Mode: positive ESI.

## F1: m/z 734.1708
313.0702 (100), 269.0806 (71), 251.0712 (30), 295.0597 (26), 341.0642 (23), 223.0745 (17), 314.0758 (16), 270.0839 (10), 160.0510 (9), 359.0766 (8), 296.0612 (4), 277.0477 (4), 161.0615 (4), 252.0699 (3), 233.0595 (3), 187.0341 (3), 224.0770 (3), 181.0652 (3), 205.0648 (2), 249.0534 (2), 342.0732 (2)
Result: Tentatively O=C(O)C=Cc1ccc2c(c1)OC(C(=O)O)C(c1ccc(O)c(O)c1)O2 or a related isomer (C18H14O8, [2M+NH4]+). This ion alone may not settle the call. Observed at 100 s.

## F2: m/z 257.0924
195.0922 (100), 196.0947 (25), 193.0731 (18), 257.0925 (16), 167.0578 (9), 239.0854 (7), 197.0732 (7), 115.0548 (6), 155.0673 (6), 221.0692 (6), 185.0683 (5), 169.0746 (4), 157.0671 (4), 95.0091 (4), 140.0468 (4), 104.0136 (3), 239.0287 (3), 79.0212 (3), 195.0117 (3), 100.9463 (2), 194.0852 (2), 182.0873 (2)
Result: Ion C14H13N2O3+, likely [M+H]+ of C14H12N2O3; structure open. Observed at 118 s.
Ranked candidates for C14H12N2O3 [M+H]+: 1-(9H-pyrido[3,4-b]indol-1-yl)ethyl hydrogen carbonate, CC(OC(=O)O)c1nccc2c1[nH]c1ccccc12 (0.34); dichotomine A, CC(O)c1nc(C(=O)O)cc2c1[nH]c1ccccc12 (0.17); 2-hydroxy-3-(9H-pyrido[3,4-b]indol-1-yl)propanoic acid, O=C(O)C(O)Cc1nccc2c1[nH]c1ccccc12 (0.06); none of these (0.43)

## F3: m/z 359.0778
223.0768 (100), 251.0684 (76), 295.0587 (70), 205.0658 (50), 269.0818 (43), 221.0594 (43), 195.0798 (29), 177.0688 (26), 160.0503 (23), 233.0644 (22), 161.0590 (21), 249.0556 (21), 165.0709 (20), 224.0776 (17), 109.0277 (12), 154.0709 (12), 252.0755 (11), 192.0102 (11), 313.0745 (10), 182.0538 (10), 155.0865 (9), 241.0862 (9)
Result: Mass differences fit CH2O2 + H2O to 295.0587. Tentatively O=C(O)C=Cc1ccc2c(c1)OC(C(=O)O)C(c1ccc(O)c(O)c1)O2 or a related isomer (C18H14O8, [M+H]+). Observed at 98 s.
Ranked candidates for C18H14O8 [M+H]+: O=C(O)C=Cc1ccc2c(c1)OC(C(=O)O)C(c1ccc(O)c(O)c1)O2 (0.21); O=C(O)C1=Cc2ccc(O)c(O)c2C(C(=O)O)C1c1ccc(O)c(O)c1 (0.07); Phellinsin A, O=C1OC(c2ccc(O)c(O)c2)C(C(=O)O)C1=Cc1ccc(O)c(O)c1 (0.07); O=C(O)C=Cc1ccc(O)c(O)c1C(=Cc1ccc(O)c(O)c1)C(=O)O (0.05); O=C(O)C1=Cc2cc(O)c(O)cc2C(c2ccc(O)c(O)c2)C1C(=O)O (0.05); none of these (0.55)

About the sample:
Acquired on: Maxis II HD Bruker q-TOF
Run type: standard
Material: 4-[(E)-3-methoxyprop-1-enyl]benzene-1,2-diol
Data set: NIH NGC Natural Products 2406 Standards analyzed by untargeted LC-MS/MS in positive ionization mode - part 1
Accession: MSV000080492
